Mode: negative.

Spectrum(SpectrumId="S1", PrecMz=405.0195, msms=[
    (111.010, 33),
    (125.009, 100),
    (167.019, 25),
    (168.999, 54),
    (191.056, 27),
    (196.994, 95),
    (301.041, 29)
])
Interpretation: Unknown. Retention 43 s. CE 30.

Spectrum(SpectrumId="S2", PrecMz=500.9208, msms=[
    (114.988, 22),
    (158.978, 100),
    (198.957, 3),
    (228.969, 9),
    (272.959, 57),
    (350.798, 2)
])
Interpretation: Likely inorganic or metal-containing ion. Confidence 0.80. Retention 31 s. CE 30.

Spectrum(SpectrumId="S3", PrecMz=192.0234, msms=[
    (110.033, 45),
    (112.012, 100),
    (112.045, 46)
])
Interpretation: The ion is C6H7O7-. The selected precursor is its M+1 isotope peak. The spectrum may be mixed. Retention 39 s. CE 30.

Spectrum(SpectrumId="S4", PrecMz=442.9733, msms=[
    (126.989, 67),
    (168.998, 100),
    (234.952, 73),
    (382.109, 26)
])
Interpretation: Likely inorganic or metal-containing ion. A better scan would help confirm this. Confidence 0.78. Retention 43 s. CE 30.

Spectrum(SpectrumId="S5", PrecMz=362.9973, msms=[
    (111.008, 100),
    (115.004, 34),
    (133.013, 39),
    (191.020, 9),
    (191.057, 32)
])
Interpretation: Fragments with one fitting formula: 115.004 C4H3O4-, 111.008 C5H3O3-. Retention 41 s. CE 30.

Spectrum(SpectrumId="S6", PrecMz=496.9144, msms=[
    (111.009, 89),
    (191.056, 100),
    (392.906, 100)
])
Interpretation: Likely inorganic or metal-containing ion. A better scan would help confirm this. Confidence 0.78. Retention 42 s. CE 30.

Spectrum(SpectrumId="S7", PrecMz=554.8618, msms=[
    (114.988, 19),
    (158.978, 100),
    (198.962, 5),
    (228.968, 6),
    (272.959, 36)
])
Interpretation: Likely inorganic or metal-containing ion. Confidence 0.80. Retention 32 s. CE 30.

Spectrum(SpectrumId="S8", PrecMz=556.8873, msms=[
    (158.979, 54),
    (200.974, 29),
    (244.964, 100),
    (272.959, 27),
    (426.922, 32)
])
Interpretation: Likely inorganic or metal-containing ion. Confidence 0.80. Retention 32 s. CE 30.

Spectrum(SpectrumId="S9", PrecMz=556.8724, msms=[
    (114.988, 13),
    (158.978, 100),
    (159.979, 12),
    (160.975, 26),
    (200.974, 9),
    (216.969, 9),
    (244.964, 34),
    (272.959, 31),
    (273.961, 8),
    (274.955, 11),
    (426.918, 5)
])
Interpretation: Likely inorganic or metal-containing ion. Confidence 0.80. Retention 33 s. CE 30.

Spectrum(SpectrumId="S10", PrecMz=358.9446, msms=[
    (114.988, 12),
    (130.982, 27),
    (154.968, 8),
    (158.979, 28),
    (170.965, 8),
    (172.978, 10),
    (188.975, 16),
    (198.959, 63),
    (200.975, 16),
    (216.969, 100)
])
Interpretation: Likely inorganic or metal-containing ion. Confidence 0.80. Retention 31 s. CE 30.

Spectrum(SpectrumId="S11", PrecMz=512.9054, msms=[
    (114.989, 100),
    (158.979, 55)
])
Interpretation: Likely inorganic or metal-containing ion. A better scan would help confirm this. Confidence 0.78. Retention 31 s. CE 30.

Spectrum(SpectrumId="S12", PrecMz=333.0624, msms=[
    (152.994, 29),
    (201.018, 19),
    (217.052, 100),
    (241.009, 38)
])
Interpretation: Tentative composition C16H13O8-. A better scan would help confirm this. Retention 41 s. CE 30.

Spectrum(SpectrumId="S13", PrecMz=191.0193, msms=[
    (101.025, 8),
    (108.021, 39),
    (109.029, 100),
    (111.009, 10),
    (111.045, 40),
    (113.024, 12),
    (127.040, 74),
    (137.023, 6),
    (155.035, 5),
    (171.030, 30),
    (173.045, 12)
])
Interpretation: Tentative composition C6H7O7-. The spectrum may be mixed. Retention 36 s. CE 30.

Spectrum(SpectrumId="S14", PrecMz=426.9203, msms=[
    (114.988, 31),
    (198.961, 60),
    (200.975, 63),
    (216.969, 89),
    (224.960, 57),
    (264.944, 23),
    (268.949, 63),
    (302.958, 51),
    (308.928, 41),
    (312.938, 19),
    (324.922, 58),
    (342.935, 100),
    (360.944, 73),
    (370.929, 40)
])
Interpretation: Likely inorganic or metal-containing ion. Confidence 0.80. Retention 31 s. CE 30.

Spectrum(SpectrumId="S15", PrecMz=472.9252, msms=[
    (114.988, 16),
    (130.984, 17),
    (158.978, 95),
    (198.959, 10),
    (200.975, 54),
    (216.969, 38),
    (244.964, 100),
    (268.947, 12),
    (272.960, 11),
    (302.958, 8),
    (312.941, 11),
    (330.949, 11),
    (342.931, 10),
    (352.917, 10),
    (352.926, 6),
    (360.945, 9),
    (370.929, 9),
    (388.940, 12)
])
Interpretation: Likely inorganic or metal-containing ion. Confidence 0.80. Retention 31 s. CE 30.

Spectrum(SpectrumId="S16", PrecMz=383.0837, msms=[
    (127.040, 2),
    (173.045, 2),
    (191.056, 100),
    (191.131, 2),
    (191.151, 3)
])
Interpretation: Formula candidates: C13H19O13- (score 0.93, explains 82%). The spectrum may be mixed. Retention 38 s. CE 30.

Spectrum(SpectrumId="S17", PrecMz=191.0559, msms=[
    (109.029, 100, "C6H5O2- (loss of CH6O4)"),
    (127.039, 98, "C6H7O3- (loss of CH2O2 + H2O)")
])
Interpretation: C7H11O6-; most likely C6H10O4 as [M+HCOO]-. No structure assigned. Confidence 0.86. Retention 35 s. CE 30.
Structure candidates for C6H10O4 [M+HCOO]-, most likely first: Conduritol, OC1C=CC(O)C(O)C1O 0.37; something else 0.63

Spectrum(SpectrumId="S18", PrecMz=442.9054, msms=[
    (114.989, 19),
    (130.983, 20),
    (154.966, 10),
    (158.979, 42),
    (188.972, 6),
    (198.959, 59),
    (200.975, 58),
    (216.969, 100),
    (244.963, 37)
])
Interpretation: Likely inorganic or metal-containing ion. Confidence 0.80. Retention 32 s. CE 30.

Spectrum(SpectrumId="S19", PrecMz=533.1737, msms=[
    (127.040, 1),
    (191.056, 100, "C7H11O6-"),
    (191.141, 4),
    (191.155, 2)
])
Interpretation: Tentative composition C19H33O17-. A better scan would help confirm this. Confidence 0.72. Retention 35 s. CE 30.

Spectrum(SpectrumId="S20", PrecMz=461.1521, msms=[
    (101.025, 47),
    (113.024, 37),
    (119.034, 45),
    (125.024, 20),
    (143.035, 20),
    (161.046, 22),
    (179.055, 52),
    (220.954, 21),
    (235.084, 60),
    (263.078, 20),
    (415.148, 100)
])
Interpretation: Tentative composition C16H29O15-. A better scan would help confirm this. Retention 34 s. CE 30.

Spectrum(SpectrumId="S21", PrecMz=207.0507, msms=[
    (101.024, 67, "C4H5O3-"),
    (109.029, 94, "C6H5O2- (loss of CH6O5)"),
    (129.019, 100, "C5H5O4- (loss of C2H6O3)")
])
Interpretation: The ion is C7H11O7-. Confidence 0.94. Retention 37 s. CE 30.

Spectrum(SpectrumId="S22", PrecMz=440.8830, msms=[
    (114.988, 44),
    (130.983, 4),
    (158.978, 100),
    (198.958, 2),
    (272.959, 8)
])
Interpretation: Likely inorganic or metal-containing ion. A better scan would help confirm this. Confidence 0.78. Retention 32 s. CE 30.

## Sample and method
Source: Ipomoea batatas
Instrument: Shimadzu LCMS-9030
Study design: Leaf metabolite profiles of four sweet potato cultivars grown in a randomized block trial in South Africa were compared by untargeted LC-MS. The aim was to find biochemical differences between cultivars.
Sample metadata: strain: Bellevue; extract: 80% methanol; material: leaves; method: reversed-phase C18, negative mode, Shimadzu LCMS-9030 qTOF
Title: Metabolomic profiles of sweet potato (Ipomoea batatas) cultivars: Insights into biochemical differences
